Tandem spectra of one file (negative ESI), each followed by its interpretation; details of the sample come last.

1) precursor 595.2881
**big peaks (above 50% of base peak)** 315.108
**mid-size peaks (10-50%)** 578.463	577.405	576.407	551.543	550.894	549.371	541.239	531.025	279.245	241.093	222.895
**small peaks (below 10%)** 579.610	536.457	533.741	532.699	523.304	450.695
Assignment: Tentative formulas, best first: C27H48O12P-, score 0.35. Eluted at 6031 s. Collision energy 35.

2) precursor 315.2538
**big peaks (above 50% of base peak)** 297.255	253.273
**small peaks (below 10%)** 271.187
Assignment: Best ion formula, uncertain: C18H35O4-. Some main peaks are unassigned, so the spectrum may be mixed. Eluted at 6038 s. Collision energy 35.

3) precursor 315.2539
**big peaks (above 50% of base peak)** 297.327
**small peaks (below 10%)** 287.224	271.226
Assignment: Ion formula C18H35O4-; adduct and structure open. Some main peaks are unassigned, so the spectrum may be mixed. Eluted at 6041 s. Collision energy 35.

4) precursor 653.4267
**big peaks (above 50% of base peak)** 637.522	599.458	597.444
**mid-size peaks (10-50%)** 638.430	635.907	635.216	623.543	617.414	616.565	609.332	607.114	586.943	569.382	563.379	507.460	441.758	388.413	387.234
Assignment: Best ion formula, uncertain: C36H61O10-. This scan alone may not settle the call. Some main peaks are unassigned, so the spectrum may be mixed. Eluted at 6049 s. Collision energy 35.

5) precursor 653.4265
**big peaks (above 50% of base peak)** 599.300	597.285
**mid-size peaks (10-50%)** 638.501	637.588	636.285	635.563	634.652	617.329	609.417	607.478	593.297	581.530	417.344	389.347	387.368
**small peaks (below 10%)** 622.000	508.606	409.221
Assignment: Best ion formula, uncertain: C36H61O10-. This scan alone may not settle the call. Some main peaks are unassigned, so the spectrum may be mixed. Eluted at 6051 s. Collision energy 35.

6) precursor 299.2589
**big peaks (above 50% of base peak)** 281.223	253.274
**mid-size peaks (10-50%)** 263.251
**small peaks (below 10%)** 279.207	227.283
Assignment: Best ion formula, uncertain: C18H35O3-. Some main peaks are unassigned, so the spectrum may be mixed. Eluted at 6062 s. Collision energy 35.

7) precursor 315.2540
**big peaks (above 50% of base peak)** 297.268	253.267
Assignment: Best ion formula, uncertain: C18H35O4-. Some main peaks are unassigned, so the spectrum may be mixed. Eluted at 6074 s. Collision energy 35.

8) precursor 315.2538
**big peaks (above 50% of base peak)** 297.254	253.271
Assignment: Best ion formula, uncertain: C18H35O4-. Some main peaks are unassigned, so the spectrum may be mixed. Eluted at 6077 s. Collision energy 35.

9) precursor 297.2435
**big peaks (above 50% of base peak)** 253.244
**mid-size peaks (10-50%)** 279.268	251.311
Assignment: Best ion formula, uncertain: C18H33O3-. Some main peaks are unassigned, so the spectrum may be mixed. Eluted at 6078 s. Collision energy 35.

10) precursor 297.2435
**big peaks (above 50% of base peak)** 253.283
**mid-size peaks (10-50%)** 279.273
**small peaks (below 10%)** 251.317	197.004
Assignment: Best ion formula, uncertain: C18H33O3-. Some main peaks are unassigned, so the spectrum may be mixed. Eluted at 6086 s. Collision energy 35.

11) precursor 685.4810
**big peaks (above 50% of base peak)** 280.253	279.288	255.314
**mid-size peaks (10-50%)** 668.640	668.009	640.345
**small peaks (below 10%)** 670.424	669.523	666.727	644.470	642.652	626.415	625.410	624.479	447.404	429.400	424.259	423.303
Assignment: Best ion formula, uncertain: C38H70O8P-. This scan alone may not settle the call. Some main peaks are unassigned, so the spectrum may be mixed. Eluted at 6108 s. Collision energy 35.

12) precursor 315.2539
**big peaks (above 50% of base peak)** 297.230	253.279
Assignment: Best ion formula, uncertain: C18H35O4-. Some main peaks are unassigned, so the spectrum may be mixed. Eluted at 6109 s. Collision energy 35.

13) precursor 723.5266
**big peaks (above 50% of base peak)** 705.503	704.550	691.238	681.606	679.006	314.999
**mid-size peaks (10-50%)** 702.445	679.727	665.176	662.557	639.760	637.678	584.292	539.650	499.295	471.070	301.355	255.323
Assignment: Best ion formula, uncertain: C38H75O12-. Some main peaks are unassigned, so the spectrum may be mixed. Eluted at 6112 s. Collision energy 35.

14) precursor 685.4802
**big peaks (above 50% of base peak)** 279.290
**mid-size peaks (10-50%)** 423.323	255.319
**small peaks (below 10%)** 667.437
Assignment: Best ion formula, uncertain: C38H70O8P-. This scan alone may not settle the call. Some main peaks are unassigned, so the spectrum may be mixed. Eluted at 6113 s. Collision energy 35.

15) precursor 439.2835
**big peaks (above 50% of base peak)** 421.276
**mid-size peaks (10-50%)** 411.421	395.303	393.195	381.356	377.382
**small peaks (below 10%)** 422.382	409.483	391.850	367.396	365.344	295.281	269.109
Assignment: Tentative formulas, best first: C22H40N4O3P-, score 0.45. Eluted at 6117 s. Collision energy 35.

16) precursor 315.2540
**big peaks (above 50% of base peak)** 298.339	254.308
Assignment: Best ion formula, uncertain: C18H35O4-. Some main peaks are unassigned, so the spectrum may be mixed. Eluted at 6123 s. Collision energy 35.

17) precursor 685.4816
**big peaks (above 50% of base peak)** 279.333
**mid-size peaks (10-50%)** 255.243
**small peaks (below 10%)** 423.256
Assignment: Best ion formula, uncertain: C38H70O8P-. This scan alone may not settle the call. Some main peaks are unassigned, so the spectrum may be mixed. Eluted at 6148 s. Collision energy 35.

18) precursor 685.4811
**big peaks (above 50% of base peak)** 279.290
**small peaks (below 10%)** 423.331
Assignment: Best ion formula, uncertain: C38H70O8P-. This scan alone may not settle the call. Some main peaks are unassigned, so the spectrum may be mixed. Eluted at 6153 s. Collision energy 35.

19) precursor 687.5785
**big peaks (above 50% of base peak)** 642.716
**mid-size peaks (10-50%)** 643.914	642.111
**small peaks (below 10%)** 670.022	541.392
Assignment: Best ion formula, uncertain: C40H79O8-. This scan alone may not settle the call. Some main peaks are unassigned, so the spectrum may be mixed. Eluted at 6176 s. Collision energy 35.

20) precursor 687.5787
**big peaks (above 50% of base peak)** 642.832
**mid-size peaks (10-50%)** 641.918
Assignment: Best ion formula, uncertain: C40H79O8-. This scan alone may not settle the call. Some main peaks are unassigned, so the spectrum may be mixed. Eluted at 6181 s. Collision energy 35.

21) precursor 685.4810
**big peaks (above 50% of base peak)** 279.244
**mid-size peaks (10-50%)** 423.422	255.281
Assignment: Tentative formulas, best first: C40H65N2O7-, score 0.14. Eluted at 6183 s. Collision energy 35.

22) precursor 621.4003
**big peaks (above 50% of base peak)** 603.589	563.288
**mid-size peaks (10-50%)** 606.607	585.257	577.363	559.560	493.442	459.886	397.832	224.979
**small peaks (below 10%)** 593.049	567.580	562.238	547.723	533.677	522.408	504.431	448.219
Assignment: Best ion formula, uncertain: C35H57O9-. This scan alone may not settle the call. Some main peaks are unassigned, so the spectrum may be mixed. Eluted at 6205 s. Collision energy 35.

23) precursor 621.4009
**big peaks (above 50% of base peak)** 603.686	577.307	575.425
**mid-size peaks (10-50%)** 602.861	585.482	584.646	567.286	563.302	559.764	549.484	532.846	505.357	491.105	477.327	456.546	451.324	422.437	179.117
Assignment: Best ion formula, uncertain: C35H57O9-. This scan alone may not settle the call. Some main peaks are unassigned, so the spectrum may be mixed. Eluted at 6207 s. Collision energy 35.

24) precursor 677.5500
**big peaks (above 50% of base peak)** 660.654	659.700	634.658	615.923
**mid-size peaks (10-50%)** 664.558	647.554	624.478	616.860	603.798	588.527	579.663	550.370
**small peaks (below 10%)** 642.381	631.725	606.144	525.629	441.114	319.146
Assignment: Likely inorganic or metal-containing ion. Confidence 0.65. Eluted at 6247 s. Collision energy 35.

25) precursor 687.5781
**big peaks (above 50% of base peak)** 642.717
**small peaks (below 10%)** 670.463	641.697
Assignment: Likely inorganic or metal-containing ion. Confidence 0.65. Eluted at 6267 s. Collision energy 35.

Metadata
Listed for the study as a whole: Petroselinum crispum, blank sample
Acquired on: LTQ-FT (Thermo Fisher Scientific)
Sample metadata: organism: Petroselinum crispum; treatment: cultivation shelf grown; cultivar: Paramount; tissue: root
Data set: LC-MS analysis of parsley
